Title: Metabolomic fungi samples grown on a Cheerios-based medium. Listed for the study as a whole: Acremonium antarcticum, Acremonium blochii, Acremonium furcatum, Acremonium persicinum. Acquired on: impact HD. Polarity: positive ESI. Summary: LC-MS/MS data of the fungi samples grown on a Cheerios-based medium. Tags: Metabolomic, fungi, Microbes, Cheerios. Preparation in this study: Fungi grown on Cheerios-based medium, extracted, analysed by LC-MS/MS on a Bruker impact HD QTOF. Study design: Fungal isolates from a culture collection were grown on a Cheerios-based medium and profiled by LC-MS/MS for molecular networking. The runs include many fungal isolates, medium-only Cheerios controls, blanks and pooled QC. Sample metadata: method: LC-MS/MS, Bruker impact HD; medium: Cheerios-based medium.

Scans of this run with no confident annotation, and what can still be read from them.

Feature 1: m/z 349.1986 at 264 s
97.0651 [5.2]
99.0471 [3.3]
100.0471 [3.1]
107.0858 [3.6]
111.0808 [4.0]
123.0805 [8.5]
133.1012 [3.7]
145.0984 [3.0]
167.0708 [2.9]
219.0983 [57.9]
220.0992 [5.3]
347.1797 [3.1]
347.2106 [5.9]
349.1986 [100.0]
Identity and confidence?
Low-mass fragments fit 133.1012 C10H13+, 111.0808 C7H11O+, 107.0858 C8H11+, 97.0651 C6H9O+.

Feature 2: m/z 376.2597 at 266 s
125.0698 [3.1] [C6H9N2O+]
208.1443 [5.3] [C11H18N3O+ (C10H16O2 lost)]
209.1278 [19.1] [C11H17N2O2+ (C10H17NO lost)]
210.1305 [2.6]
218.1286 [8.6] [C12H16N3O+ (C9H18O2 lost)]
219.1140 [2.6]
275.1751 [11.0] [C16H23N2O2+ from *c1cc(NC(=O)C(C)(C)C)cc(NC(=O)C(C)(C)C)c1]
292.2018 [30.2]
293.1873 [17.2]
294.1894 [3.3]
302.1860 [31.7] [C17H24N3O2+ (C4H10O lost)]
303.1887 [7.0]
358.2488 [3.2] [C21H32N3O2+ (H2O lost)]
376.2595 [100.0] [precursor]
Annotation?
[M+H]+ of C21H33N3O3, probably CC(C)(C)C(=O)Nc1cc(NC(=O)C(C)(C)C)cc(NC(=O)C(C)(C)C)c1. Class: Benzene and substituted derivatives. Estimated probability 0.71.
Ranked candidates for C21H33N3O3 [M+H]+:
0.71 CC(C)(C)C(=O)Nc1cc(NC(=O)C(C)(C)C)cc(NC(=O)C(C)(C)C)c1
0.29 something else

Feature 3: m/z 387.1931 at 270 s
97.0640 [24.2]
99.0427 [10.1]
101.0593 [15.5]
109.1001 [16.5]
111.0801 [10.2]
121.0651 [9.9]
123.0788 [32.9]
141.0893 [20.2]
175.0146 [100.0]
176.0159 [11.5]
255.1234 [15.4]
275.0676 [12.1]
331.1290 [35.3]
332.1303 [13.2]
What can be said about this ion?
Mass differences fit C4H8 to 331.1290. Low-mass fragments fit 121.0651 C8H9O+, 111.0801 C7H11O+, 109.1001 C8H13+, 101.0593 C5H9O2+.

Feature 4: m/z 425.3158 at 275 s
67.0540 [4.6] [C5H7+]
81.0693 [9.5] [C6H9+]
95.0846 [18.9] [C7H11+]
109.0997 [10.2] [C8H13+]
121.0998 [4.8] [C9H13+]
123.1157 [8.3] [C9H15+]
135.1152 [4.1] [C10H15+]
137.1310 [4.2] [C10H17+]
147.0910 [100.0] [C9H11N2+]
148.0940 [10.8]
149.1320 [5.1] [C11H17+]
173.1329 [6.6]
261.2179 [3.7]
279.2299 [11.8] [C18H31O2+ (C9H10N2 lost)]
What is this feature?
Ion formula probably C27H41N2O2+. Estimated probability 0.70.

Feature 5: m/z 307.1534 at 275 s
173.0235 [5.8]
175.0389 [43.1] [C10H7O3+ (C7H16O2 lost)]
187.0385 [19.8]
189.0540 [10.9] [C11H9O3+ (C6H14O2 lost)]
191.0335 [9.8] [C10H7O4+ (C7H16O lost)]
201.0546 [8.6]
205.0493 [4.3] [C11H9O4+ (C6H14O lost)]
215.0705 [4.8]
261.1486 [5.4] [C16H21O3+ (CH2O2 lost)]
271.1334 [20.3]
272.1361 [6.0]
289.1434 [100.0] [C17H21O4+ (H2O lost)]
290.1469 [15.2]
307.1562 [10.8] [precursor]
Which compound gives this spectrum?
Ion formula probably C17H23O5+. This scan alone may not settle the call. Estimated probability 0.78.

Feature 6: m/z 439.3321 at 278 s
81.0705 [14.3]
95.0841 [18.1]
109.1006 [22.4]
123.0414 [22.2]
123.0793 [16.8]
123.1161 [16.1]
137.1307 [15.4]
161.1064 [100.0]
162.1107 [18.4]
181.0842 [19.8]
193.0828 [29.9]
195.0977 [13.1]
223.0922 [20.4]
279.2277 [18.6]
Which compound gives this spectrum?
Low-mass fragments fit 161.1064 C10H13N2+, 123.1161 C9H15+, 109.1006 C8H13+.

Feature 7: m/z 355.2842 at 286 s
81.0700 [48.2] [C6H9+]
93.0699 [30.9] [C7H9+]
95.0852 [100.0] [C7H11+]
107.0851 [35.3] [C8H11+]
109.1004 [69.3] [C8H13+]
119.0840 [21.9] [C9H11+]
121.1001 [43.3] [C9H13+]
123.1165 [37.8] [C9H15+]
133.1004 [27.8] [C10H13+]
147.1165 [30.7] [C11H15+]
149.1317 [26.1] [C11H17+]
161.1310 [29.2] [C12H17+ (C9H22O4 lost)]
245.2258 [35.8] [C18H29+ (C3H10O4 lost)]
263.2379 [46.3]
What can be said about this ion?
C21H39O4+; most likely C21H38O4 as [M+H]+. No structure assigned. Estimated probability 0.93.

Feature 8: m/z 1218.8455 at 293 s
137.0556 [3.4]
174.1608 [3.5]
222.1482 [6.1] [C13H20NO2+]
546.3545 [3.6]
564.3626 [6.4]
631.4069 [6.7]
632.4091 [6.8]
649.4211 [7.8]
650.4112 [4.9]
762.5016 [8.4]
763.4917 [3.7]
960.6407 [4.7]
961.6371 [4.1]
1218.8427 [100.0] [precursor]
Best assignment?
[M+H]+ of C62H111N11O13; a weak lead is Leucinostatin A, CCC(=O)CC(O)CC(C)CC(NC(=O)C1CC(C)CN1C(=O)C=CC(C)CC)C(=O)NC(C(=O)NC(C)(C)C(=O)NC(CC(C)C)C(=O)NC(CC(C)C)C(=O)NC(C)(C)C(=O)NC(C)(C)C(=O)NCCC(=O)NC(C)CN(C)C)C(O)C(C)C or something close to it. Class: Peptidomimetics. Estimated probability 0.68.
Ranked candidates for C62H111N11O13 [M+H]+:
0.68 Leucinostatin A, CCC(=O)CC(O)CC(C)CC(NC(=O)C1CC(C)CN1C(=O)C=CC(C)CC)C(=O)NC(C(=O)NC(C)(C)C(=O)NC(CC(C)C)C(=O)NC(CC(C)C)C(=O)NC(C)(C)C(=O)NC(C)(C)C(=O)NCCC(=O)NC(C)CN(C)C)C(O)C(C)C
0.32 something else

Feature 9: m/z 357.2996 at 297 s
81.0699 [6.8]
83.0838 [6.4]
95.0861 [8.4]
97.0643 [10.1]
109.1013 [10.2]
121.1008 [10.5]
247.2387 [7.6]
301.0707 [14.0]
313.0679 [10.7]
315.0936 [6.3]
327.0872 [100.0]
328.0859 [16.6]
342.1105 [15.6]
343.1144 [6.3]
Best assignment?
Composition C21H41O4+; not identified further.

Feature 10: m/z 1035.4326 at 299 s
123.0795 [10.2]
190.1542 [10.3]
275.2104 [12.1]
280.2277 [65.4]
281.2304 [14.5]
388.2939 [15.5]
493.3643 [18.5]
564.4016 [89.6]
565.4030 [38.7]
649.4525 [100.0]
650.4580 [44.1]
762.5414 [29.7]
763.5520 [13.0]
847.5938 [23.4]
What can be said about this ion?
Composition C64H60N4NaO8+; not identified further. This scan alone may not settle the call.

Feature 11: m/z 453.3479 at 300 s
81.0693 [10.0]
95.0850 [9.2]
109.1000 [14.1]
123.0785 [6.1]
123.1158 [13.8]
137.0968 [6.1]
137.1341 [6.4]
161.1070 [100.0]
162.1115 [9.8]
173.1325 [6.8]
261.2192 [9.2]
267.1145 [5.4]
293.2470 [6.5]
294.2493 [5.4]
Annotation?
Low-mass fragments fit 173.1325 C13H17+, 161.1070 C10H13N2+, 123.1158 C9H15+, 109.1000 C8H13+, 95.0850 C7H11+, 81.0693 C6H9+. Formula candidates: C29H45N2O2+, score 0.46.

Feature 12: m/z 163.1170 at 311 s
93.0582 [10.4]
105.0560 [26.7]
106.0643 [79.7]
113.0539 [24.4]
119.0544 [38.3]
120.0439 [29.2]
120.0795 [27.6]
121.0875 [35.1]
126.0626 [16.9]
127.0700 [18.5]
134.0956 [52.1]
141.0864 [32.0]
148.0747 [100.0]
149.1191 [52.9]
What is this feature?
No annotation.

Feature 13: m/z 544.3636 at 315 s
88.0393 [20.8] [C3H6NO2+]
95.0850 [30.6] [C7H11+]
107.0832 [31.8]
121.0996 [26.8]
134.0442 [55.3] [C4H8NO4+]
135.1156 [22.4] [C10H15+]
145.0996 [36.2] [C11H13+]
157.1008 [73.9] [C12H13+]
159.1152 [26.5] [C12H15+]
161.0960 [32.6] [C11H13O+]
173.0960 [100.0] [C12H13O+]
175.1122 [67.7]
187.1117 [35.1] [C13H15O+]
377.3204 [28.0] [C28H41+ (C4H9NO6 lost)]
Annotation?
Ion formula probably C32H50NO6+. Estimated probability 0.59.

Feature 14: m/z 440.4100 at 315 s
95.0853 [13.0] [C7H11+]
123.0398 [13.8]
123.0795 [28.7]
123.1165 [16.7] [C9H15+]
137.0537 [16.2]
181.0833 [17.5]
209.0809 [11.8]
283.2627 [63.0] [C18H35O2+ (C9H19NO lost)]
284.2663 [16.4]
300.2930 [15.9]
340.3210 [100.0] [C21H42NO2+ (C6H12O lost)]
341.3298 [17.0]
420.1835 [16.1]
440.4073 [42.2] [precursor]
Annotation?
Ion formula probably C27H54NO3+. Estimated probability 0.80.

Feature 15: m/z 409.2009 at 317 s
109.1002 [11.4] [C8H13+]
123.0805 [3.5]
127.1115 [20.5] [C8H15O+]
207.0795 [5.4] [C15H11O+]
209.0950 [3.5]
235.1485 [3.3]
263.0689 [17.9] [C17H11O3+ (C8H18O2 lost)]
265.0861 [56.3] [C17H13O3+ (C8H16O2 lost)]
266.0884 [7.6]
391.1904 [100.0] [C25H27O4+ (H2O lost)]
392.1936 [25.6]
393.1987 [5.4]
409.2011 [52.1] [precursor]
What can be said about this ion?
C25H29O5+; most likely C25H28O5 as [M+H]+. No structure assigned. Estimated probability 0.74.

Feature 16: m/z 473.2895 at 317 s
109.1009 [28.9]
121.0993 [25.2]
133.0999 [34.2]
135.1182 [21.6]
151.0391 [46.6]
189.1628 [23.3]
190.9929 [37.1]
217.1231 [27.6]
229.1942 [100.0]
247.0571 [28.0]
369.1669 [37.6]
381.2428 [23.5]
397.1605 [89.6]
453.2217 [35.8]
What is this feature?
Ion formula probably C28H41O6+.

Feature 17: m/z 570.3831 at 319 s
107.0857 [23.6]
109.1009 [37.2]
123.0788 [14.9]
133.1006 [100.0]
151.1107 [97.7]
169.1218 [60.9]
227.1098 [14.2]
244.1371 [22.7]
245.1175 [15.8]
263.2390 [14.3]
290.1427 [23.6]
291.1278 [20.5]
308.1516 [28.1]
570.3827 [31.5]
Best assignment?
Low-mass fragments fit 169.1218 C10H17O2+, 133.1006 C10H13+, 109.1009 C8H13+, 107.0857 C8H11+.

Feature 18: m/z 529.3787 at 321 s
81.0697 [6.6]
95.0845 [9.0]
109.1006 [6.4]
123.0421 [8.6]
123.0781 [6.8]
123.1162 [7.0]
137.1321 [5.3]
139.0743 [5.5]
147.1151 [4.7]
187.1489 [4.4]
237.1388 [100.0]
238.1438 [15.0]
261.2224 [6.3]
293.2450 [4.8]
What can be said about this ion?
Low-mass fragments fit 137.1321 C10H17+, 123.1162 C9H15+, 109.1006 C8H13+, 95.0845 C7H11+, 81.0697 C6H9+.

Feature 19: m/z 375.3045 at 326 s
157.1002 [29.8] [C12H13+]
195.1164 [27.8] [C15H15+ (C13H24 lost)]
197.1314 [17.1] [C15H17+ (C13H22 lost)]
207.1154 [17.0] [C16H15+ (C12H24 lost)]
208.1235 [15.8] [C16H16+•]
209.1318 [34.4] [C16H17+ (C12H22 lost)]
210.1382 [12.6]
223.1474 [28.9] [C17H19+ (C11H20 lost)]
235.1483 [44.3] [C18H19+ (C10H20 lost)]
236.1515 [18.5]
249.1627 [56.4] [C19H21+ (C9H18 lost)]
250.1709 [62.0] [C19H22+•]
251.1777 [57.7] [C19H23+ (C9H16 lost)]
375.3041 [100.0] [precursor]
What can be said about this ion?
Ion formula probably C28H39+. Another ion of the same compound would help confirm this. Estimated probability 0.84.

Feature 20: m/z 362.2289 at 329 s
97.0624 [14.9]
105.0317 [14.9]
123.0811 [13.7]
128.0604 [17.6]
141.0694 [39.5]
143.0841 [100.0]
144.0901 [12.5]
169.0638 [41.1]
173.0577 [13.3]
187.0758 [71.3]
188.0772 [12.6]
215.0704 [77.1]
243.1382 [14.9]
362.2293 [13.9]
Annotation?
Low-mass fragments fit 143.0841 C11H11+, 141.0694 C11H9+.

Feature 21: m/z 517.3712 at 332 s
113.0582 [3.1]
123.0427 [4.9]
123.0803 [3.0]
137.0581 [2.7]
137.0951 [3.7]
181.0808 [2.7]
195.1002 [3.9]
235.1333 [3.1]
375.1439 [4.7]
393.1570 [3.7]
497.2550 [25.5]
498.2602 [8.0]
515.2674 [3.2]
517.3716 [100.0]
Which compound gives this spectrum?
Ion formula probably C26H54NaO8+. Another ion of the same compound would help confirm this.

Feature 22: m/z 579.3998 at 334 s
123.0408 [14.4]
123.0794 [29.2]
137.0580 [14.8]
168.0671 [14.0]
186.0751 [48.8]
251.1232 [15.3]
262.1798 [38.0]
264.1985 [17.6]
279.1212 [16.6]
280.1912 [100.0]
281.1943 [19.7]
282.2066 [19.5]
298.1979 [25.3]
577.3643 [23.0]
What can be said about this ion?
No annotation.

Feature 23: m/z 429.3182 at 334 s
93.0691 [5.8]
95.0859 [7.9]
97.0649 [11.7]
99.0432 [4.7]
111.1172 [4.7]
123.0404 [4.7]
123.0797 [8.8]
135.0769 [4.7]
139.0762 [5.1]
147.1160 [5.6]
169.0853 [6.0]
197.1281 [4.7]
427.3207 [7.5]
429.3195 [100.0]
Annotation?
Low-mass fragments fit 147.1160 C11H15+, 111.1172 C8H15+, 97.0649 C6H9O+, 95.0859 C7H11+, 93.0691 C7H9+. Formula candidates: C22H46NaO6+, score 0.08.

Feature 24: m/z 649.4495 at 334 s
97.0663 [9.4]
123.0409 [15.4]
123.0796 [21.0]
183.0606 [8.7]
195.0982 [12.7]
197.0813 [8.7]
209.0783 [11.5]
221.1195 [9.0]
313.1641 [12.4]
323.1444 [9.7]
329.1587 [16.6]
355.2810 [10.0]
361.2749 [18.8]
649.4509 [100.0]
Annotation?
Unknown.

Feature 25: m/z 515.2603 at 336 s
83.0853 [26.2] [C6H11+]
123.0787 [24.6]
125.1310 [38.4] [C9H17+]
145.1011 [88.8] [C11H13+]
147.1166 [36.8] [C11H15+]
159.1164 [100.0] [C12H15+]
201.1640 [25.9]
253.1953 [63.8] [C19H25+]
254.2000 [30.9]
295.2444 [26.0]
309.2579 [27.5] [C23H33+]
379.3366 [84.9]
380.3399 [71.2]
497.2508 [63.2] [C27H38NaO7+ (H2O lost)]
Identity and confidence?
Ion formula probably C27H40NaO8+. Estimated probability 0.57.

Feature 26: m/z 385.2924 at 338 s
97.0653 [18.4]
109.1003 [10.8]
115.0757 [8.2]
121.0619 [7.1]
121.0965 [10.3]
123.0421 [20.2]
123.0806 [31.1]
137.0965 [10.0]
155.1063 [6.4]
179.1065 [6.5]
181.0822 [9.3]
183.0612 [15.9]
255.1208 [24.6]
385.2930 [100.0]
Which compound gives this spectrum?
Low-mass fragments fit 155.1063 C9H15O2+, 121.0965 C4H13N2O2+, 109.1003 C8H13+.

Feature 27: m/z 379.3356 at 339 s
69.0705 [27.5] [C5H9+]
83.0856 [28.3] [C6H11+]
95.0851 [21.3] [C7H11+]
105.0696 [23.1] [C8H9+]
107.0854 [26.5] [C8H11+]
109.0998 [22.9] [C8H13+]
121.0999 [19.6] [C9H13+]
131.0842 [30.2] [C10H11+]
133.0997 [22.4] [C10H13+]
145.1011 [45.4] [C11H13+]
147.1147 [24.7]
149.1319 [24.1] [C11H17+]
159.1161 [100.0] [C12H15+]
173.1314 [21.4] [C13H17+]
Identity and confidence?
Ion formula probably C28H43+. Estimated probability 0.74.

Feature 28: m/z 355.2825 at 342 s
81.0694 [8.3] [C6H9+]
95.0849 [14.9] [C7H11+]
107.0862 [4.3]
109.1008 [8.8] [C8H13+]
121.1016 [8.2] [C9H13+]
123.0799 [5.4]
123.1156 [5.9] [C9H15+]
133.1005 [6.5] [C10H13+]
147.1159 [4.3] [C11H15+]
149.1312 [4.4] [C11H17+]
245.2267 [6.3]
263.2376 [5.3]
337.2754 [5.8]
355.2824 [100.0] [precursor]
Which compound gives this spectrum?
C21H39O4+; most likely C21H38O4 as [M+H]+. No structure assigned. Estimated probability 0.93.

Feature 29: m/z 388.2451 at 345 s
111.0421 [5.7] [C4H8NaO2+]
115.0736 [4.2]
121.0993 [8.8]
123.0797 [7.3]
148.1111 [4.6] [C10H14N+]
149.0221 [4.0] [C8H5O3+]
149.0957 [7.4] [C10H13O+]
176.1067 [15.1] [C11H14NO+]
194.1173 [22.7] [C11H16NO2+ (C10H19NaO2 lost)]
216.0989 [3.8] [C11H15NNaO2+ (C10H20O2 lost)]
255.1230 [5.7]
276.1214 [36.9]
328.2251 [5.0] [C21H30NO2+ (H5NaO2 lost)]
388.2465 [100.0] [precursor]
Annotation?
Ion formula probably C21H35NNaO4+. Another ion of the same compound would help confirm this. Estimated probability 0.87.
